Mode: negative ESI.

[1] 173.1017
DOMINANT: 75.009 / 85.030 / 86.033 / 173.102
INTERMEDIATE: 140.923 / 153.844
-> C8H14NO3-; most likely C8H15NO3 as [M-H]-. No structure assigned. What was isolated is the M+1 isotope of that ion. Elutes at 961 s. Energy setting: 37.

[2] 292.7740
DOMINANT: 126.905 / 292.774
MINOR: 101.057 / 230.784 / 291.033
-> Likely inorganic or metal-containing ion. Elutes at 962 s. Energy setting: 37.

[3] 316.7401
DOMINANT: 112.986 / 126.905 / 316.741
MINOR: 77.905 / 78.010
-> Likely inorganic or metal-containing ion. Elutes at 963 s. Energy setting: 37.

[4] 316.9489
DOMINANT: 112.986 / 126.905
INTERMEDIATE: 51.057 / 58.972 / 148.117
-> Likely inorganic or metal-containing ion. The spectrum may be mixed. Elutes at 963 s. Energy setting: 37.

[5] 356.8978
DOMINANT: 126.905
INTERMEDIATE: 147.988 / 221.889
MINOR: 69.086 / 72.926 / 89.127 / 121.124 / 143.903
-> Likely inorganic or metal-containing ion. Elutes at 964 s. Energy setting: 37.

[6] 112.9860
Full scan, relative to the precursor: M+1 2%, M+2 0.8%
DOMINANT: 68.996 [CF3-]
INTERMEDIATE: 84.991 [CF3O-]
MINOR: 58.334 / 59.083 / 83.677 / 86.162
-> C2F3O2-; most likely C2HF3O2 as [M-H]-. No structure assigned. Class: Carboxylic acids and derivatives. Elutes at 965 s. Energy setting: 37.
Structure candidates for C2HF3O2 [M-H]-, most likely first: Trifluoroacetic acid, O=C(O)C(F)(F)F (0.48) | 2,2-difluoro-2-hydroxyacetyl fluoride, O=C(F)C(O)(F)F (0.14) | fluoro 2,2-difluoroacetate, O=C(OF)C(F)F (0.03) | none of these (0.35)

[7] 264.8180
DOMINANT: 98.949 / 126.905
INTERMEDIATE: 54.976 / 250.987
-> Likely inorganic or metal-containing ion. Elutes at 965 s. Energy setting: 37.

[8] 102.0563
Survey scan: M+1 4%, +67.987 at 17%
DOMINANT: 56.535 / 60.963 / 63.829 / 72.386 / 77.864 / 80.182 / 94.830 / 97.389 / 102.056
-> Ion formula probably C4H8NO2-. Possibly formed in the source. Much of the strong signal is not assigned to this ion. Elutes at 966 s. Energy setting: 37.

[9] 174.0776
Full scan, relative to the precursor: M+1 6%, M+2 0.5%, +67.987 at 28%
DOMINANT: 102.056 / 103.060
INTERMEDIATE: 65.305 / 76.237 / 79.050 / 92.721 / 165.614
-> C7H12NO4-; most likely C7H13NO4 as [M-H]-. No structure assigned. Much of the strong signal is not assigned to this ion. Elutes at 967 s. Energy setting: 37.

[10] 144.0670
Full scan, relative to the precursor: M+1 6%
DOMINANT: 58.030 [C2H4NO-] / 71.955 / 71.959 / 102.056 [C4H8NO2-]
-> Tentatively 4-acetamidobutanoate, CC(=O)NCCCC(=O)O or a related isomer (C6H11NO3, [M-H]-). Elutes at 968 s. Energy setting: 37.
Structure candidates for C6H11NO3 [M-H]-, most likely first: 4-acetamidobutanoate, CC(=O)NCCCC(=O)O (0.49) | 2-acetamidobutanoic acid, CCC(NC(C)=O)C(=O)O (0.08) | none of these (0.43)

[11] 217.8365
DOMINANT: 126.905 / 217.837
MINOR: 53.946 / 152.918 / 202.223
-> Likely inorganic or metal-containing ion. Elutes at 968 s. Energy setting: 37.

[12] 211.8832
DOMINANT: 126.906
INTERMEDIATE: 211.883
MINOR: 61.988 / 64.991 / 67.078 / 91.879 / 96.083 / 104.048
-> Likely inorganic or metal-containing ion. Elutes at 968 s. Energy setting: 37.

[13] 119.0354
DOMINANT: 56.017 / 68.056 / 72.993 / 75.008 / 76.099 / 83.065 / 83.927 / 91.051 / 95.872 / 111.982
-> Ion formula C4H7O4-; adduct and structure open. Much of the strong signal is not assigned to this ion. Elutes at 969 s. Energy setting: 37.

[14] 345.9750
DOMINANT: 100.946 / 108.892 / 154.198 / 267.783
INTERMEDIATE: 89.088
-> Likely inorganic or metal-containing ion. Elutes at 970 s. Energy setting: 37.

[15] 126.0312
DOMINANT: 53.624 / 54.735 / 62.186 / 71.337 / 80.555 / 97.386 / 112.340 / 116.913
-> Ion formula probably C4H4N3O2-. Another ion of the same compound would help confirm this. Much of the strong signal is not assigned to this ion. The spectrum may be mixed. Elutes at 977 s. Energy setting: 37.

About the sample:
Organism or sample type: Mus musculus
MS platform: Thermo Q Exactive Plus Orbitrap
Study design: Primary hepatocytes from GLS2 knockout and wild-type mice were compared after a glutamine-free period and 60 min of glutamine resupply. The aim was to find metabolite features altered by GLS2 loss and to test a retention time prediction model for identifying them.
This injection: material: primary hepatocytes; treatment: 5 mM glutamine resupply after glutamine-free medium; genotype: wild type; time: 60 min after glutamine; chromatography: Other; HILICpak VT50 2D column (150 mm x 2.0 mm, 5 µm particle size, Shodex, Japan)
Data set: GLS2KO vs WT mouse hepatocytes
Accession: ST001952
